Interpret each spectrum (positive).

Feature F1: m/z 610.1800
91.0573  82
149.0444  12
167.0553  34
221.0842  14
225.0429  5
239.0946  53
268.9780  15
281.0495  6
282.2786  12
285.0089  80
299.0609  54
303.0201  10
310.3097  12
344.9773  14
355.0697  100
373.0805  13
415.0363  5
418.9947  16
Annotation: Likely siloxane background ion. Confidence 0.95. Retention 7.3 min.

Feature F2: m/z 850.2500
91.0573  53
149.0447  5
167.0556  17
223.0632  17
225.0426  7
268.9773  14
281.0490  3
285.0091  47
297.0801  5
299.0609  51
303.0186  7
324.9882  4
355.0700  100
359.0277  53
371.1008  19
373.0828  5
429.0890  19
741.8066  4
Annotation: Likely siloxane background ion. Confidence 0.95. Retention 6.6 min.

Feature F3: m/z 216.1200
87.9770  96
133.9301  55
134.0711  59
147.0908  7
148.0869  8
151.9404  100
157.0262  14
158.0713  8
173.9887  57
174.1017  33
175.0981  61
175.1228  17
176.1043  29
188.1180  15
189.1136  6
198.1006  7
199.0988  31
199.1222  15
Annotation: Low-mass fragments fit 148.0869 C8H10N3+, 147.0908 C9H11N2+, 134.0711 C7H8N3+. Formula: undetermined. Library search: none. Retention 7.7 min.

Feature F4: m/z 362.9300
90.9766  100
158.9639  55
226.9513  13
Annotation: Likely salt cluster ion: C2H9O10SNa6+. Confidence 0.97. Retention 7.7 min.

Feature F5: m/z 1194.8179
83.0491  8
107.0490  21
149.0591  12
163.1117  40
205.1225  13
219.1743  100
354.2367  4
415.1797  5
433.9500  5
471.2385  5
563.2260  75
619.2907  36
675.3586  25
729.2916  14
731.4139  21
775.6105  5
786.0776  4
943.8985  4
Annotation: Ion formula probably C73H112NO12+. Confidence 0.69. Retention 6.7 min.
Assigned peaks: 83.0491 C5H7O+ | 107.0490 C7H7O+ | 149.0591 C9H9O2+ | 163.1117 C11H15O+ | 205.1225 C13H17O2+ | 219.1743 C15H23O+ | 415.1797 C16H31O12+ | 471.2385 C27H35O7+ | 675.3586 C36H53NO11+• | 729.2916 C41H45O12+ | 731.4139 C44H59O9+

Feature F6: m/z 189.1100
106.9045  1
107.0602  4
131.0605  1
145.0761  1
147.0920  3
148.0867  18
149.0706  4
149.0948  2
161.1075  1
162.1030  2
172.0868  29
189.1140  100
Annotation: Low-mass fragments fit 107.0602 C6H7N2+. Formula: undetermined. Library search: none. Retention 7.7 min.

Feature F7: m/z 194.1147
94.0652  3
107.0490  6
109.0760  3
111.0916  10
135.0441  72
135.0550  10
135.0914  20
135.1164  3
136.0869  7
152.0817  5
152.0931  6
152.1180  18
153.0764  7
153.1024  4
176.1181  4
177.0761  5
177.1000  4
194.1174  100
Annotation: Low-mass fragments fit 153.1024 C8H13N2O+, 152.1180 C8H14N3+, 152.0817 C7H10N3O+, 135.0914 C8H11N2+. Formula: undetermined. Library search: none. Retention 7.7 min.

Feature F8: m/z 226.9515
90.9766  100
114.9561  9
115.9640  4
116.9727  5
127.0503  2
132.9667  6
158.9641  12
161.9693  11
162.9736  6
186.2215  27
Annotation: Likely inorganic or metal-containing ion. Confidence 0.80. Retention 7.7 min.

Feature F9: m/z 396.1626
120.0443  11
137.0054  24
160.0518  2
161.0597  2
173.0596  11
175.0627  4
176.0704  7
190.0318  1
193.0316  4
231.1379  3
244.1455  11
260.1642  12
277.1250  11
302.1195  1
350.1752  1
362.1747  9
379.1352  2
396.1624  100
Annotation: Ion C23H26NO3S+, likely [M+H]+ of C23H25NO3S; structure open. Confidence 0.73. Retention 7.6 min.
Assigned peaks: 120.0443 C7H6NO+ | 137.0054 C7H5OS+ | 160.0518 C10H8O2+• | 161.0597 C10H9O2+ | 173.0596 C11H9O2+ | 176.0704 C10H10NO2+ | 190.0318 C10H8NOS+ | 193.0316 C10H9O2S+ | 231.1379 C15H19O2+ | 244.1455 C16H20O2+• | 260.1642 C16H22NO2+ | 277.1250 C16H21O2S+ | 302.1195 C17H20NO2S+ loss of C6H6O | 350.1752 C22H24NO3+ loss of CH2S | 362.1747 C23H24NO3+ loss of H2S | 379.1352 C23H23O3S+ loss of NH3 | 396.1624 C23H26NO3S+ precursor

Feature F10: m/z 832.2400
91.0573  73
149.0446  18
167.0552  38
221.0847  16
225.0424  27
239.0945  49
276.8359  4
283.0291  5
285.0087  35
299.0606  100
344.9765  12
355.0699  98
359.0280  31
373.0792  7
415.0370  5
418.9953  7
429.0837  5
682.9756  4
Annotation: Likely siloxane background ion. Confidence 0.95. Retention 7.6 min.

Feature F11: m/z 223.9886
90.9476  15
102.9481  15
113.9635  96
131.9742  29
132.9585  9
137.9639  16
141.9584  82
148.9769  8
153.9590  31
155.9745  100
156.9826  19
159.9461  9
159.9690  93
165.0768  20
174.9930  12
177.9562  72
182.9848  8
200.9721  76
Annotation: Likely inorganic or metal-containing ion. Confidence 0.80. Retention 7.7 min.

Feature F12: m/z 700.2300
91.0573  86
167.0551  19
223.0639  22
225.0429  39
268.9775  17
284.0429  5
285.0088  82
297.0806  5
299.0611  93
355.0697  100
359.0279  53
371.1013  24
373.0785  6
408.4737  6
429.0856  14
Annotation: Likely siloxane background ion. Confidence 0.95. Retention 6.9 min.

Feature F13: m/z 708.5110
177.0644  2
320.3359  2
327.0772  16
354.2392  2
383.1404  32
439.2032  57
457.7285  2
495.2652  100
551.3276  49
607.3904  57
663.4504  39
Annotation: Candidate ion formulas, none certain: C44H71NO4P+, score 0.16. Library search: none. Retention 7.5 min.

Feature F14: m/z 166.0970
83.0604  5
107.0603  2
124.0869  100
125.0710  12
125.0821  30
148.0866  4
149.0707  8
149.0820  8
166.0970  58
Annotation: Ion C8H12N3O+, likely [M+H]+ of C8H11N3O; structure open. Confidence 0.88. Retention 7.7 min.
Chance of each structure for C8H11N3O [M+H]+: 9% N-(2,5-dimethylpyrimidin-4-yl)acetamide, CC(=O)Nc1nc(C)ncc1C (in silico) | 4% CC(=O)Nc1cnc(C)nc1C (in silico) | 4% CC(=O)Nc1nc(C)cnc1C (in silico) | 83% other
Assigned peaks: 83.0604 C4H7N2+ loss of C4H5NO | 124.0869 C6H10N3+ loss of C2H2O | 125.0710 C6H9N2O+ loss of C2H3N | 148.0866 C8H10N3+ loss of H2O | 149.0707 C8H9N2O+ loss of NH3 | 166.0970 C8H12N3O+ precursor

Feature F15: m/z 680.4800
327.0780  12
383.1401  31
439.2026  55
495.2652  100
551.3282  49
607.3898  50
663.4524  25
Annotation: Likely Tris(2,4-di-tert-butylphenyl)phosphate, CC(C)(C)c1ccc(OP(=O)(Oc2ccc(C(C)(C)C)cc2C(C)(C)C)Oc2ccc(C(C)(C)C)cc2C(C)(C)C)c(C(C)(C)C)c1 (C42H63O4P, [M+NH4]+). Confidence 0.84. Retention 7.5 min.
Chance of each structure for C42H63O4P [M+NH4]+: 84% Tris(2,4-di-tert-butylphenyl)phosphate, CC(C)(C)c1ccc(OP(=O)(Oc2ccc(C(C)(C)C)cc2C(C)(C)C)Oc2ccc(C(C)(C)C)cc2C(C)(C)C)c(C(C)(C)C)c1 | 16% other
Assigned peaks: 327.0780 C18H16O4P+ | 383.1401 C22H24O4P+ | 439.2026 C26H32O4P+ | 495.2652 C30H40O4P+ | 551.3282 C34H48O4P+ | 607.3898 C38H56O4P+ loss of C4H11N | 663.4524 C42H64O4P+ loss of NH3

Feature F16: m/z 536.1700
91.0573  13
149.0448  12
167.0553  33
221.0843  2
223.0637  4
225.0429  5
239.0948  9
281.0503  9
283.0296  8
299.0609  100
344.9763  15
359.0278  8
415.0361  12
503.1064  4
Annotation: Likely siloxane background ion. Confidence 0.95. Retention 6.7 min.

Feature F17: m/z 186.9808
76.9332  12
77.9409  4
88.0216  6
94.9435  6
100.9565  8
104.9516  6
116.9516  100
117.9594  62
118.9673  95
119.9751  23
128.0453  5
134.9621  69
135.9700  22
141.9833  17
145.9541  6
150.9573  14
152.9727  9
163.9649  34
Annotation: Likely inorganic or metal-containing ion. Confidence 0.80. Retention 7.7 min.

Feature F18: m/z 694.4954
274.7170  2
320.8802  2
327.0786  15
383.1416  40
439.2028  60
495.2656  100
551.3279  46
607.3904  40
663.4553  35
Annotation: Losses from the precursor: CH5N to 663.4553. Candidate ion formulas, none certain: C43H69NO4P+, score 0.11. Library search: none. Retention 7.5 min.

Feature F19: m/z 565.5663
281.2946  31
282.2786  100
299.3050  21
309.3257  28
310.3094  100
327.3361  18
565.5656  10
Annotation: [M+H]+ of C36H72N2O2; probably N-[2-(hexadecanoylamino)ethyl]octadecanamide, CCCCCCCCCCCCCCCCCC(=O)NCCNC(=O)CCCCCCCCCCCCCCC or a near isomer. Confidence 0.73. Retention 7.4 min.
Chance of each structure for C36H72N2O2 [M+H]+: 73% N-[2-(hexadecanoylamino)ethyl]octadecanamide, CCCCCCCCCCCCCCCCCC(=O)NCCNC(=O)CCCCCCCCCCCCCCC | 27% other
Assigned peaks: 281.2946 C18H37N2+ | 282.2786 C18H36NO+ | 299.3050 C18H39N2O+ | 309.3257 C20H41N2+ | 310.3094 C20H40NO+ | 327.3361 C20H43N2O+ | 565.5656 C36H73N2O2+ precursor

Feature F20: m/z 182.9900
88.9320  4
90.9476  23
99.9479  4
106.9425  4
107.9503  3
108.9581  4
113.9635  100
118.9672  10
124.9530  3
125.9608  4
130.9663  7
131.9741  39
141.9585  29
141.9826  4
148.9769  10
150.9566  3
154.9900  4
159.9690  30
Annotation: Likely inorganic or metal-containing ion. Confidence 0.80. Retention 7.7 min.

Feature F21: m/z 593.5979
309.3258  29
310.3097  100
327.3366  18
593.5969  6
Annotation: [M+H]+ of C38H76N2O2; probably CCCCCCCCCCCCCCCCCC(=O)NCCNC(=O)CCCCCCCCCCCCCCCCC or a near isomer. Confidence 0.75. Retention 6.9 min.
Chance of each structure for C38H76N2O2 [M+H]+: 75% CCCCCCCCCCCCCCCCCC(=O)NCCNC(=O)CCCCCCCCCCCCCCCCC | 25% other
Assigned peaks: 309.3258 C20H41N2+ | 310.3097 C20H40NO+ | 327.3366 C20H43N2O+ | 593.5969 C38H77N2O2+ precursor

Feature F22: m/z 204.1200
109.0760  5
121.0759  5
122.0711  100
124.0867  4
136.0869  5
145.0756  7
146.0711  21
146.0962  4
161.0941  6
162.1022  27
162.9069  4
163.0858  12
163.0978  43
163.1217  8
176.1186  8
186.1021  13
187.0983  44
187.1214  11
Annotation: Low-mass fragments fit 122.0711 C6H8N3+, 121.0759 C7H9N2+. Formula: undetermined. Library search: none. Retention 7.7 min.

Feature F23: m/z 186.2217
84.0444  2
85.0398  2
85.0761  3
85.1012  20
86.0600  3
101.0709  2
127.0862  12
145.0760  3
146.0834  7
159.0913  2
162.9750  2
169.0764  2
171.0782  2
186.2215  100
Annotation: Ion formula C12H28N+; adduct and structure open. Retention 7.7 min.

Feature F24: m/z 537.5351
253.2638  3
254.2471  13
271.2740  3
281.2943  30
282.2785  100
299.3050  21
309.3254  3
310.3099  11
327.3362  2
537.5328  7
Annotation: Tentatively N-[2-(hexadecanoylamino)ethyl]hexadecanamide, CCCCCCCCCCCCCCCC(=O)NCCNC(=O)CCCCCCCCCCCCCCC or a related isomer (C34H68N2O2, [M+H]+). Class: Fatty Acyls. Confidence 0.57. Retention 7.1 min.
Chance of each structure for C34H68N2O2 [M+H]+: 57% N-[2-(hexadecanoylamino)ethyl]hexadecanamide, CCCCCCCCCCCCCCCC(=O)NCCNC(=O)CCCCCCCCCCCCCCC | 4% CCCCCCCCCCCCCCCCCC(=O)NCCNC(=O)CCCCCCCCCCCCC (in silico) | 39% other
Assigned peaks: 254.2471 C16H32NO+ | 281.2943 C18H37N2+ | 282.2785 C18H36NO+ | 299.3050 C18H39N2O+ | 310.3099 C20H40NO+ | 537.5328 C34H69N2O2+ precursor

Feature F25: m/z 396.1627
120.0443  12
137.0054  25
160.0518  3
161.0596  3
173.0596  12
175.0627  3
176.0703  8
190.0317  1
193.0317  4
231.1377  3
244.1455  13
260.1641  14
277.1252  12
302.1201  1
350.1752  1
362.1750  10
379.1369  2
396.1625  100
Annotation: Ion C23H26NO3S+, likely [M+H]+ of C23H25NO3S; structure open. Confidence 0.73. Retention 7.2 min.
Assigned peaks: 120.0443 C7H6NO+ | 137.0054 C7H5OS+ | 160.0518 C10H8O2+• | 161.0596 C10H9O2+ | 173.0596 C11H9O2+ | 176.0703 C10H10NO2+ | 190.0317 C10H8NOS+ | 193.0317 C10H9O2S+ | 231.1377 C15H19O2+ | 244.1455 C16H20O2+• | 260.1641 C16H22NO2+ | 277.1252 C16H21O2S+ | 302.1201 C17H20NO2S+ loss of C6H6O | 350.1752 C22H24NO3+ loss of CH2S | 362.1750 C23H24NO3+ loss of H2S | 379.1369 C23H23O3S+ loss of NH3 | 396.1625 C23H26NO3S+ precursor

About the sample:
Organism: Pseudomonas
Instrument: Q Exactive
Preparation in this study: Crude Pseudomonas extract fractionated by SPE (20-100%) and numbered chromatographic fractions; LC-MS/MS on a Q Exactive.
Fraction: 11
Study: Fractions Pseudomonas
Keywords: Bioactivity guided fractionation
